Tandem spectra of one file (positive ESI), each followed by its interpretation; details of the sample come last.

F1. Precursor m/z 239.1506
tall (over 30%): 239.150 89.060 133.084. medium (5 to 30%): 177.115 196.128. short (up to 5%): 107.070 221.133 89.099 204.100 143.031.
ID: Ion formula probably C10H23O6+. Retention 1.8 min.
Possible structures for C10H22O6 [M+H]+ (probability): pentaethylene glycol, OCCOCCOCCOCCOCCO 0.25 | none of these 0.75
Peak assignments: 89.060 = C4H9O2+ | 107.070 = C4H11O3+ | 133.084 = C6H13O3+ | 239.150 = C10H23O6+ (precursor)

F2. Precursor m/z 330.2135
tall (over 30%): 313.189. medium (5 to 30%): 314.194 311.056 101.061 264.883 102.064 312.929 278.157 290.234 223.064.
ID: Ion formula probably C13H32NO8+. Another ion of the same compound would help confirm this. Retention 1.8 min.
Peak assignments: 101.061 = C5H9O2+ | 278.157 = C12H24NO6+ (CH8O2 lost) | 313.189 = C13H29O8+ (NH3 lost)

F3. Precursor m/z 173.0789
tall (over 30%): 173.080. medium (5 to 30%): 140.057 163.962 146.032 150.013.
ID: Ion formula probably C6H14NaO4+. Another ion of the same compound would help confirm this. Retention 1.8 min.

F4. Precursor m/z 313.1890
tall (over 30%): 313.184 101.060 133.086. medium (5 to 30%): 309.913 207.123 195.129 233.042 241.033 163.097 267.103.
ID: Composition C13H29O8+; not identified further. A better scan would help confirm this. Retention 1.9 min.

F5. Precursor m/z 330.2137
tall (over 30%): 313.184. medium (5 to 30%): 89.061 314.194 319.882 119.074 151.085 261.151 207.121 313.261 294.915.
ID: Ion formula probably C13H32NO8+. Another ion of the same compound would help confirm this. Retention 1.9 min.
Peak assignments: 89.061 = C4H9O2+ | 313.184 = C13H29O8+ (NH3 lost)

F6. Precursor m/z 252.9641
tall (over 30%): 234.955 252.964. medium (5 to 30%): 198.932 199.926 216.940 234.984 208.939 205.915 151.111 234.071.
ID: Reads as inorganic or metal-containing ion. Retention 1.9 min.

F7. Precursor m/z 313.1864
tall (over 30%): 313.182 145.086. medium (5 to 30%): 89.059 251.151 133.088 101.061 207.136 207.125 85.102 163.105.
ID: C13H29O8+; most likely C13H28O8 as [M+H]+. No structure assigned. Class: Glycerolipids. A better scan would help confirm this. Retention 1.9 min.
Possible structures for C13H28O8 [M+H]+ (probability): OCCOCCOCCOCC(O)COCCOCCO (in silico) 0.09 | pentaerythritol ethoxylate (3/4 EO/OH), OCCOCC(COCCO)(COCCO)COCCO 0.05 | OCCOCCOCCOCCOCC(O)COCCO (in silico) 0.03 | none of these 0.83
Peak assignments: 85.102 = C6H13+ | 89.059 = C4H9O2+ | 101.061 = C5H9O2+ | 145.086 = C7H13O3+ | 207.125 = C9H19O5+ | 251.151 = C11H23O6+ (C2H6O2 lost)

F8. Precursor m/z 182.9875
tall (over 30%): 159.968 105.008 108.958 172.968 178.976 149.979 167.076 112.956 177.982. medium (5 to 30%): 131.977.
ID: Reads as inorganic or metal-containing ion. A better scan would help confirm this. Retention 1.9 min.

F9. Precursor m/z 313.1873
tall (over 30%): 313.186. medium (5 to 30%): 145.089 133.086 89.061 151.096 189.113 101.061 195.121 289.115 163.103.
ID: Composition C13H29O8+; not identified further. A better scan would help confirm this. Retention 1.9 min.

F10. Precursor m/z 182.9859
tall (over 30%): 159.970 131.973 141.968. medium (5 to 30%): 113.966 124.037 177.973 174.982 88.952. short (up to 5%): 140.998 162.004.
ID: Reads as inorganic or metal-containing ion. A better scan would help confirm this. Retention 1.9 min.

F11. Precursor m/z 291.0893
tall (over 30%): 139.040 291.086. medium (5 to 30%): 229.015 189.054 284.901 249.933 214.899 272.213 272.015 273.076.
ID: Composition C15H15O6+; not identified further. A better scan would help confirm this. Retention 1.9 min.

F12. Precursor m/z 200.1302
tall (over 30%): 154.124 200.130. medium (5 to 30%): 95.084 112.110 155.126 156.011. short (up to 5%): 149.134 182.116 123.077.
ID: C10H18NO3+; most likely C10H17NO3 as [M+H]+. No structure assigned. A better scan would help confirm this. Retention 2.0 min.
Possible structures for C10H17NO3 [M+H]+ (probability): 1-acetamido-4-methylcyclohexane-1-carboxylic acid, CC(=O)NC1(C(=O)O)CCC(C)CC1 0.13 | none of these 0.87
Peak assignments: 95.084 = C7H11+ | 154.124 = C9H16NO+ (CH2O2 lost) | 200.130 = C10H18NO3+ (precursor)

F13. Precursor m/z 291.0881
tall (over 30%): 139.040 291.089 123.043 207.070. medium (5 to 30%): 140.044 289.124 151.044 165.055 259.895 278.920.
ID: C15H15O6+; most likely C15H14O6 as [M+H]+. No structure assigned. Class: Flavonoids. Retention 2.1 min.
Possible structures for C15H14O6 [M+H]+ (probability): epicatechin, Oc1cc(O)c2c(c1)OC(c1ccc(O)c(O)c1)C(O)C2 0.23 | Oc1cc(O)c2c(c1)OC(c1cc(O)c(O)c(O)c1)CC2 0.06 | O=C(O)C=CC1=CCOC2Cc3c(O)cc(O)cc3OC12 0.04 | none of these 0.67
Peak assignments: 123.043 = C7H7O2+ | 139.040 = C7H7O3+ | 165.055 = C9H9O3+ | 291.089 = C15H15O6+ (precursor)

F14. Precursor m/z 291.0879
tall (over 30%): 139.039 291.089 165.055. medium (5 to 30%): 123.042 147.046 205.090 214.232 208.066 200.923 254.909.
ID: C15H15O6+; most likely C15H14O6 as [M+H]+. No structure assigned. Class: Flavonoids. Retention 2.1 min.
Possible structures for C15H14O6 [M+H]+ (probability): epicatechin, Oc1cc(O)c2c(c1)OC(c1ccc(O)c(O)c1)C(O)C2 0.33 | Oc1cc(O)c2c(c1)OC(c1cc(O)c(O)c(O)c1)CC2 0.08 | none of these 0.59
Peak assignments: 123.042 = C7H7O2+ | 139.039 = C7H7O3+ | 165.055 = C9H9O3+ | 291.089 = C15H15O6+ (precursor)

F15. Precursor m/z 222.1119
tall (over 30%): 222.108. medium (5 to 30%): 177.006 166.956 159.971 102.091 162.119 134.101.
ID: Ion formula probably C10H17NNaO3+. Another ion of the same compound would help confirm this. Retention 2.1 min.

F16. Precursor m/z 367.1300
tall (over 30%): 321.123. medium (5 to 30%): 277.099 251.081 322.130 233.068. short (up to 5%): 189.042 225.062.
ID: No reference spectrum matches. Tentative formulas, best first: C20H19N2O5+ 0.81. The first would be C20H18N2O5 as [M+H]+. Under C20H19N2O5+: main product ions: 321.123 C19H17N2O3+, 277.099 C17H13N2O2+, 251.081 C15H11N2O2+. Losses from the precursor: CH2O2 to 321.123. Retention 2.1 min.

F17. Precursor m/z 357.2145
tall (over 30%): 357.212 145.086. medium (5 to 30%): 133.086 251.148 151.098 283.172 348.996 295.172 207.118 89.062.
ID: Ion formula probably C15H33O9+. A better scan would help confirm this. Retention 2.1 min.

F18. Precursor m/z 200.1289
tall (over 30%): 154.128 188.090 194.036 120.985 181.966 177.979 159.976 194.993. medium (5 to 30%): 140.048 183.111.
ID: Composition C10H18NO3+; not identified further. A better scan would help confirm this. Much of the strong signal is not assigned to this ion. Retention 2.1 min.

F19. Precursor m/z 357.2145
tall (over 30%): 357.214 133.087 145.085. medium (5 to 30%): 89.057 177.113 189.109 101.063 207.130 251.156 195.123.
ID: Ion formula probably C15H33O9+. Retention 2.2 min.
Possible structures for C15H32O9 [M+H]+ (probability): 1,3-bis[2-[2-(2-hydroxyethoxy)ethoxy]ethoxy]propan-2-ol, OCCOCCOCCOCC(O)COCCOCCOCCO 0.08 | OCCOCCOCC(COCCOCCO)OCCOCCO 0.08 | OCCOCCOCCOCCOCCOCCOCC(O)CO 0.04 | OCCOCCOCC(COCCO)(COCCO)COCCO 0.04 | none of these 0.76
Peak assignments: 133.087 = C6H13O3+ | 145.085 = C7H13O3+ | 177.113 = C8H17O4+ | 195.123 = C8H19O5+ | 357.214 = C15H33O9+ (precursor)

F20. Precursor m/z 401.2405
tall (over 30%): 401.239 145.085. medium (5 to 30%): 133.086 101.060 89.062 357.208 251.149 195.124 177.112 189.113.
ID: C17H37O10+; most likely C17H36O10 as [M+H]+. No structure assigned. A better scan would help confirm this. Retention 2.3 min.
Peak assignments: 101.060 = C5H9O2+ | 133.086 = C6H13O3+ | 145.085 = C7H13O3+ | 177.112 = C8H17O4+ | 189.113 = C9H17O4+ | 195.124 = C8H19O5+ | 251.149 = C11H23O6+ | 401.239 = C17H37O10+ (precursor)

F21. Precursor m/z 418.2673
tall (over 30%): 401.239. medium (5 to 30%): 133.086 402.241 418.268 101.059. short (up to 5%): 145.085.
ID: C17H40NO10+; most likely C17H36O10 as [M+NH4]+. No structure assigned. Class: Glycerolipids. Retention 2.3 min.
Possible structures for C17H36O10 [M+NH4]+ (probability): OCCOCCOCCOCCOCC(O)COCCOCCOCCO (in silico) 0.06 | OCCOCCOCCOCCOCCOCC(O)COCCOCCO (in silico) 0.05 | none of these 0.89
Peak assignments: 101.059 = C5H9O2+ | 133.086 = C6H13O3+ | 145.085 = C7H13O3+ | 401.239 = C17H37O10+ (NH3 lost) | 418.268 = C17H40NO10+ (precursor)

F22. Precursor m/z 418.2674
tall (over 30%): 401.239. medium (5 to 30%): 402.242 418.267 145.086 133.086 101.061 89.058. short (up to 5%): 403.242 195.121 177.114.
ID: C17H40NO10+; most likely C17H36O10 as [M+NH4]+. No structure assigned. Class: Glycerolipids. Retention 2.3 min.
Possible structures for C17H36O10 [M+NH4]+ (probability): OCCOCCOCCOCCOCC(O)COCCOCCOCCO (in silico) 0.06 | OCCOCCOCCOCCOCCOCC(O)COCCOCCO (in silico) 0.05 | none of these 0.89
Peak assignments: 89.058 = C4H9O2+ | 101.061 = C5H9O2+ | 133.086 = C6H13O3+ | 145.086 = C7H13O3+ | 401.239 = C17H37O10+ (NH3 lost) | 418.267 = C17H40NO10+ (precursor)

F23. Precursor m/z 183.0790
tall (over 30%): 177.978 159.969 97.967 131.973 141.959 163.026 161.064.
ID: Reads as inorganic or metal-containing ion. A better scan would help confirm this. Retention 2.4 min.

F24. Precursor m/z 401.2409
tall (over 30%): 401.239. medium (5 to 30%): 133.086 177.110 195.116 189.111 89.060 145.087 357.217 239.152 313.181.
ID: Ion formula probably C17H37O10+. Retention 2.4 min.
Possible structures for C17H36O10 [M+H]+ (probability): OCCOCCOCCOCC(CO)(COCCO)COCCOCCO 0.22 | OCCOCCOCC(COCCO)(COCCO)COCCOCCO 0.18 | COC(O)COCCOCCOCCOCCOCCOCCOCCO 0.10 | none of these 0.50
Peak assignments: 89.060 = C4H9O2+ | 133.086 = C6H13O3+ | 145.087 = C7H13O3+ | 177.110 = C8H17O4+ | 189.111 = C9H17O4+ | 195.116 = C15H15+ | 239.152 = C10H23O6+ | 401.239 = C17H37O10+ (precursor)

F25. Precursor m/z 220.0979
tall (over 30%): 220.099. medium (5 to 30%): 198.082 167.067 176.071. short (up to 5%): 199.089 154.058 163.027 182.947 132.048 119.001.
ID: Ion formula probably C12H14NO3+. A better scan would help confirm this. Retention 2.4 min.

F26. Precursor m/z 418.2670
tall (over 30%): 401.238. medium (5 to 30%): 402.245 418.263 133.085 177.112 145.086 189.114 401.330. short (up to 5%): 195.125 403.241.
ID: C17H40NO10+; most likely C17H36O10 as [M+NH4]+. No structure assigned. Class: Glycerolipids. Retention 2.4 min.
Possible structures for C17H36O10 [M+NH4]+ (probability): OCCOCCOCCOCCOCC(O)COCCOCCOCCO (in silico) 0.06 | OCCOCCOCCOCCOCCOCC(O)COCCOCCO (in silico) 0.05 | none of these 0.89
Peak assignments: 133.085 = C6H13O3+ | 145.086 = C7H13O3+ | 177.112 = C8H17O4+ | 189.114 = C9H17O4+ | 401.238 = C17H37O10+ (NH3 lost) | 418.263 = C17H40NO10+ (precursor)

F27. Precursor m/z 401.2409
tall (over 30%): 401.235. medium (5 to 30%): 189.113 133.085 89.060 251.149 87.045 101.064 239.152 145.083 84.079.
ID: Ion formula probably C17H37O10+. Retention 2.4 min.

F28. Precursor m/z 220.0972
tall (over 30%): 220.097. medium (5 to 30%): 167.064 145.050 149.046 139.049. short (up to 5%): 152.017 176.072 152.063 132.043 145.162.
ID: Ion formula probably C12H14NO3+. A better scan would help confirm this. Retention 2.4 min.

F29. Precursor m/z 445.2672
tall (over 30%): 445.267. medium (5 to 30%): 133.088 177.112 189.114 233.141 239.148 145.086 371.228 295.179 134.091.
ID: Ion formula probably C19H41O11+. A better scan would help confirm this. Retention 2.5 min.
Possible structures for C19H40O11 [M+H]+ (probability): OCCOCCOCCOCCOCCOCCOCCOCCOCCOCO 0.28 | COC(O)COCCOCCOCCOCCOCCOCCOCCOCCO 0.05 | OCCOCCOCCOCC(COCCOCCOCCO)OCCOCCO 0.04 | none of these 0.63
Peak assignments: 133.088 = C6H13O3+ | 145.086 = C7H13O3+ | 177.112 = C8H17O4+ | 189.114 = C9H17O4+ | 233.141 = C11H21O5+ | 239.148 = C10H23O6+ | 295.179 = C13H27O7+ | 371.228 = C16H35O9+ (C3H6O2 lost) | 445.267 = C19H41O11+ (precursor)

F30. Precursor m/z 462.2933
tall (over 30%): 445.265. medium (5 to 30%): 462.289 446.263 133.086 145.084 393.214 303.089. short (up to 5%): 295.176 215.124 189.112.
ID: C19H44NO11+; most likely C19H40O11 as [M+NH4]+. No structure assigned. Class: Glycerolipids. Retention 2.5 min.
Possible structures for C19H40O11 [M+NH4]+ (probability): OCCOCCOCCOCCOCCOCC(O)COCCOCCOCCO (in silico) 0.09 | OCCOCCOCCOCCOCC(O)COCCOCCOCCOCCO (in silico) 0.07 | none of these 0.84
Peak assignments: 133.086 = C6H13O3+ | 145.084 = C7H13O3+ | 445.265 = C19H41O11+ (NH3 lost) | 446.263 = C18H40NO11+ (CH4 lost) | 462.289 = C19H44NO11+ (precursor)

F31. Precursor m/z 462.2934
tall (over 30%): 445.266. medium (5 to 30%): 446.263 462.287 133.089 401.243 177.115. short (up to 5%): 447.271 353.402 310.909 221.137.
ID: Ion formula probably C19H44NO11+. Class: Glycerolipids. Retention 2.5 min.
Peak assignments: 221.137 = C10H21O5+ | 401.243 = C17H37O10+ (C2H7NO lost) | 445.266 = C19H41O11+ (NH3 lost) | 446.263 = C18H40NO11+ (CH4 lost) | 462.287 = C19H44NO11+ (precursor)

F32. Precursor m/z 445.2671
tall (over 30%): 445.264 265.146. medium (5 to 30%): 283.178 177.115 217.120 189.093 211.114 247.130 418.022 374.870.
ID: Ion formula probably C19H41O11+. A better scan would help confirm this. Retention 2.5 min.

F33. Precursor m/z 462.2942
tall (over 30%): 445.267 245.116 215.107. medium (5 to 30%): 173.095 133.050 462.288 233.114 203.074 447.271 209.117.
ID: C19H44NO11+; most likely C19H40O11 as [M+NH4]+. No structure assigned. Class: Glycerolipids. A better scan would help confirm this. Retention 2.5 min.
Peak assignments: 133.050 = C5H9O4+ | 173.095 = C12H13O+ | 209.117 = C12H17O3+ | 215.107 = C14H15O2+ | 245.116 = C15H17O3+ | 445.267 = C19H41O11+ (NH3 lost) | 462.288 = C19H44NO11+ (precursor)

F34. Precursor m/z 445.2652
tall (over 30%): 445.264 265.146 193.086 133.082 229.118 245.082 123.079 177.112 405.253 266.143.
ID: Ion formula probably C19H41O11+. A better scan would help confirm this. Much of the strong signal is not assigned to this ion. Retention 2.5 min.

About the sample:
Sample origin: Homo sapiens
MS platform: maXis
Preparation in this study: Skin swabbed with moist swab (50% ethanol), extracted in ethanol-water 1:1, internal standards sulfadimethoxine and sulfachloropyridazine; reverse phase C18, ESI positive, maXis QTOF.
Run details: extract: ethanol-water 1:1; material: facial skin swab; clinical group: healthy; method: C18 reverse phase, ESI positive, maXis
Data set: Shiseido skin samples
Keywords: skin, beauty products
